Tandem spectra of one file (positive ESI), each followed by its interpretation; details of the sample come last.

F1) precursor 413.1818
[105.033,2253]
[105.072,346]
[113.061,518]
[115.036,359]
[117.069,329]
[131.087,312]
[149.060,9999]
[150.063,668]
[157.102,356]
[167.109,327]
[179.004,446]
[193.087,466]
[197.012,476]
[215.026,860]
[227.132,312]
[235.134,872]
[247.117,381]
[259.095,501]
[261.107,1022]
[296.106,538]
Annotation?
Ion formula probably C20H29O9+. Estimated probability 0.66. RT = 4.8 min.
Peak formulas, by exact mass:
235.134 C14H19O3+
193.087 C11H13O3+
149.060 C9H9O2+
113.061 C6H9O2+
105.033 C7H5O+

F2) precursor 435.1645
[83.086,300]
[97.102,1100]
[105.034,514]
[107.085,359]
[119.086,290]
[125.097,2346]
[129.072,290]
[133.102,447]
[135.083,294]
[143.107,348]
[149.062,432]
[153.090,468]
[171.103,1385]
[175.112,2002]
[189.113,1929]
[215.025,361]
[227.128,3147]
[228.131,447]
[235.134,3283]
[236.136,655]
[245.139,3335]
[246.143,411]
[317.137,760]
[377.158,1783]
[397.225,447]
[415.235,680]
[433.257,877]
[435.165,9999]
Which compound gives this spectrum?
Ion formula probably C20H28NaO9+. This scan alone may not settle the call. Estimated probability 0.73. RT = 4.8 min.
Peak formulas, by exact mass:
435.165 precursor
235.134 C14H19O3+
189.113 C9H17O4+
175.112 C12H15O+
171.103 C9H15O3+
149.062 C9H9O2+
143.107 C8H15O2+
133.102 C10H13+
129.072 C10H9+
125.097 C8H13O+
119.086 C9H11+
107.085 C8H11+
105.034 C7H5O+
97.102 C7H13+
83.086 C6H11+

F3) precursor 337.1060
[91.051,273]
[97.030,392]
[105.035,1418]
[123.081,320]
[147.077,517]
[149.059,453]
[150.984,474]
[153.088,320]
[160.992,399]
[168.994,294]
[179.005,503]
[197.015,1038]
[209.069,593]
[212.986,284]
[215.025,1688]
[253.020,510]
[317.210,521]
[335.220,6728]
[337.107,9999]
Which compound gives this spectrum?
Ion formula probably C18H18NaO5+. This scan alone may not settle the call. RT = 4.9 min

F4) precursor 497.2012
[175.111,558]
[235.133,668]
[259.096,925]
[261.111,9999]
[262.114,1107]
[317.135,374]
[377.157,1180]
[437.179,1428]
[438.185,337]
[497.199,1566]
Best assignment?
C22H34NaO11+; most likely C22H34O11 as [M+Na]+. No structure assigned. This scan alone may not settle the call. Estimated probability 0.83. RT = 4.9 min.
Peak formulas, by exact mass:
437.179 C20H30NaO9+

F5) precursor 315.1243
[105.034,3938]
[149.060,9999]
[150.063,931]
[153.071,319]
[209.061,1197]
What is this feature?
Likely Diethylene glycol dibenzoate, O=C(OCCOCCOC(=O)c1ccccc1)c1ccccc1 or a close isomer (C18H18O5, [M+H]+). Estimated probability 0.89. RT = 4.9 min.
Ranked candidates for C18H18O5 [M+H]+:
Diethylene glycol dibenzoate, O=C(OCCOCCOC(=O)c1ccccc1)c1ccccc1: 48%
not listed: 52%
Peak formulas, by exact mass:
209.061 C14H9O2+
149.060 C9H9O2+
105.034 C7H5O+

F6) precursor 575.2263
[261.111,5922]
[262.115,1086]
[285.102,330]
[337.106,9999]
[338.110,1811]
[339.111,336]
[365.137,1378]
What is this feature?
Ion formula probably C31H36NaO9+. Estimated probability 0.60. RT = 4.9 min

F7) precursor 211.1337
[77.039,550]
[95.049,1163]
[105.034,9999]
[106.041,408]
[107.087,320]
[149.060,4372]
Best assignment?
C12H19O3+; most likely C12H18O3 as [M+H]+. No structure assigned. Estimated probability 0.85. RT = 5.0 min.
Peak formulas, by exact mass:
149.060 C9H9O2+
105.034 C7H5O+
95.049 C6H7O+
77.039 C6H5+

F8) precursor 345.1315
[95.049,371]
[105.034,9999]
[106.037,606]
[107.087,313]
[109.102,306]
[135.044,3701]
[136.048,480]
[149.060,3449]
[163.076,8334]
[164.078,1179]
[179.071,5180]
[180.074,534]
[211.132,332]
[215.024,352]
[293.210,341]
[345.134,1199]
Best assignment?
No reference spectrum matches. Tentative formulas, best first: C14H21N2O8+ (score 0.09, explains 92%). RT = 5.0 min

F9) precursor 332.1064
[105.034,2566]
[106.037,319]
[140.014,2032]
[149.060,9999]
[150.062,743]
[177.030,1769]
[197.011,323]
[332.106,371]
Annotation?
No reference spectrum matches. No formula scored well. RT = 5.0 min

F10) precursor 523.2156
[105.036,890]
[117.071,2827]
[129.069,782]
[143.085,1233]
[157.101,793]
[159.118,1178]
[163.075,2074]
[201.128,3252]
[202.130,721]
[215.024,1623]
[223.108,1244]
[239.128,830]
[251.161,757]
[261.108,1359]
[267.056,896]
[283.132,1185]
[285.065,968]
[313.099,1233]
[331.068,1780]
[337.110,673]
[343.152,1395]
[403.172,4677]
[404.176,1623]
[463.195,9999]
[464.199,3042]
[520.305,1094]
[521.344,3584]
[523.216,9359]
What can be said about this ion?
C24H36NaO11+; most likely C24H36O11 as [M+Na]+. No structure assigned. Estimated probability 0.89. RT = 5.0 min.
Peak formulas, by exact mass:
523.216 precursor
463.195 C22H32NaO9+
343.152 C18H24NaO5+
261.108 C13H18NaO4+
251.161 C13H24NaO3+
223.108 C14H16NaO+
201.128 C14H17O+
159.118 C12H15+
157.101 C12H13+
117.071 C9H9+

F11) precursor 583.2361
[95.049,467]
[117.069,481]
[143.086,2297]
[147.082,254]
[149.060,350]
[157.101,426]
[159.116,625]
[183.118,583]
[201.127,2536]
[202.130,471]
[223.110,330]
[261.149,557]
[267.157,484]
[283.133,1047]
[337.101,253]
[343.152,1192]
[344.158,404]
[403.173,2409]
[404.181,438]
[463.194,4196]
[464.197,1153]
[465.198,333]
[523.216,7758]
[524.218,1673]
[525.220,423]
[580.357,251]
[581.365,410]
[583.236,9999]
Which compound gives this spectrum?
Ion formula probably C26H40NaO13+. Estimated probability 0.58. RT = 5.1 min.
Peak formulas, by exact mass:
583.236 precursor
523.216 C24H36NaO11+
403.173 C20H28NaO7+
343.152 C18H24NaO5+
183.118 C14H15+
157.101 C12H13+
149.060 C9H9O2+
143.086 C11H11+
95.049 C6H7O+

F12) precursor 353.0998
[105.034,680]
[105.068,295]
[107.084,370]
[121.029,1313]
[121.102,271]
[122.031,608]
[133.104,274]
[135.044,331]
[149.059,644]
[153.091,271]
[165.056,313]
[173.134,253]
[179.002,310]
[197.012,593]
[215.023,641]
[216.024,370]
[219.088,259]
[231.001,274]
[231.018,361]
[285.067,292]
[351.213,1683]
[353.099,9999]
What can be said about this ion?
Ion formula C18H18NaO6+; adduct and structure open. This ion alone may not settle the call. RT = 5.1 min

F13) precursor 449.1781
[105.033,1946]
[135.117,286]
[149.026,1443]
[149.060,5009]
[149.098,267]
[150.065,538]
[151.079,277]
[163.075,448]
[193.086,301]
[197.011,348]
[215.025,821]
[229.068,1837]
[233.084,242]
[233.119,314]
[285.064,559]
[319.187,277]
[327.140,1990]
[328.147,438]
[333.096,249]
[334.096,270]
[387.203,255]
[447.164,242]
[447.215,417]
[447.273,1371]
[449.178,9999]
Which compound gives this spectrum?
Ion formula probably C21H30NaO9+. Estimated probability 0.51. RT = 5.2 min.
Peak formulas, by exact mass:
449.178 precursor
333.096 C15H18NaO7+
327.140 C14H24NaO7+
319.187 C17H28NaO4+
285.064 C12H13O8+
233.119 C14H17O3+
233.084 C13H13O4+
149.060 C9H9O2+
135.117 C10H15+
105.033 C7H5O+

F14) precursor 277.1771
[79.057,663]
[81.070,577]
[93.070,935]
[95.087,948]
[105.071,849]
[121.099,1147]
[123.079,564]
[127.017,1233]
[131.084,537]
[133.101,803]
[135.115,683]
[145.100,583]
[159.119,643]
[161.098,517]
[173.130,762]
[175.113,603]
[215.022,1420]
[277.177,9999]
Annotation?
Ion formula C17H25O3+; adduct and structure open. This scan alone may not settle the call. Estimated probability 0.92. RT = 5.2 min.
Peak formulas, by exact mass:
277.177 precursor
175.113 C12H15O+
161.098 C11H13O+
145.100 C11H13+
135.115 C10H15+
133.101 C10H13+
123.079 C8H11O+
105.071 C8H9+
95.087 C7H11+
93.070 C7H9+
81.070 C6H9+

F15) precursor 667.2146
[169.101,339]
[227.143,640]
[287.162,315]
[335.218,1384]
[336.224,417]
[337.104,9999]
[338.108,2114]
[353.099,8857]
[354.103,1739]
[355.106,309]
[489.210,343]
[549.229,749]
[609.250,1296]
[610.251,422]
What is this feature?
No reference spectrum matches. Tentative formulas, best first: C36H36NaO11+ (score 0.10, explains 91%). RT = 5.2 min

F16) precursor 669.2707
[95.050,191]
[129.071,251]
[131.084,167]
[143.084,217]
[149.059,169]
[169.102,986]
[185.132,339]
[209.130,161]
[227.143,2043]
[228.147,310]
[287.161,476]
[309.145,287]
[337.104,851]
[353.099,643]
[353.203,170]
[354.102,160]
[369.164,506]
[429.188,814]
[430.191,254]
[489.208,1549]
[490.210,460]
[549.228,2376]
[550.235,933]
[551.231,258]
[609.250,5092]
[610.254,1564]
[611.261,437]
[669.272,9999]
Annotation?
Ion formula probably C30H46NaO15+. This scan alone may not settle the call. Estimated probability 0.72. RT = 5.3 min.
Peak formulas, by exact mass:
669.272 precursor
609.250 C28H42NaO13+
489.208 C24H34NaO9+
429.188 C22H30NaO7+
369.164 C20H26NaO5+
309.145 C18H22NaO3+
169.102 C13H13+
129.071 C10H9+

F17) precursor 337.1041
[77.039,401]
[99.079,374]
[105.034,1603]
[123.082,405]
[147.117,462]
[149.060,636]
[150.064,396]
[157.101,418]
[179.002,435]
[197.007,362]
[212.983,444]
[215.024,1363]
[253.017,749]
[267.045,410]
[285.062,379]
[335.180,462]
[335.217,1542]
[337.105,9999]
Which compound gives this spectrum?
Likely Diethylene glycol dibenzoate, O=C(OCCOCCOC(=O)c1ccccc1)c1ccccc1 (C18H18O5, [M+Na]+). RT = 5.3 min

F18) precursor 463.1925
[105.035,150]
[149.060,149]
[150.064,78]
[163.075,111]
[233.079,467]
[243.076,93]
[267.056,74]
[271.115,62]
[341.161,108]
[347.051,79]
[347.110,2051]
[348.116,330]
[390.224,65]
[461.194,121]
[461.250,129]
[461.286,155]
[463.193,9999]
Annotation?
C22H32NaO9+; most likely C22H32O9 as [M+Na]+. No structure assigned. Estimated probability 0.86. RT = 5.4 min.
Peak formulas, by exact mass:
463.193 precursor
347.110 C16H20NaO7+
163.075 C10H11O2+
149.060 C9H9O2+
105.035 C7H5O+

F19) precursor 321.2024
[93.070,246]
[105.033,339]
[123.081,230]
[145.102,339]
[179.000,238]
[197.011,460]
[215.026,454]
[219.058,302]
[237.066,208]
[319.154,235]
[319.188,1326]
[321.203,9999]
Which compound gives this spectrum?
Ion formula probably C19H29O4+. RT = 5.4 min

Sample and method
Study organism: Homo sapiens
MS platform: maXis
Preparation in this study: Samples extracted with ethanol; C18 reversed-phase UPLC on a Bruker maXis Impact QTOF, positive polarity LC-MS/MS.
This injection: method: C18 RP-UPLC maXis Impact positive mode
Tags: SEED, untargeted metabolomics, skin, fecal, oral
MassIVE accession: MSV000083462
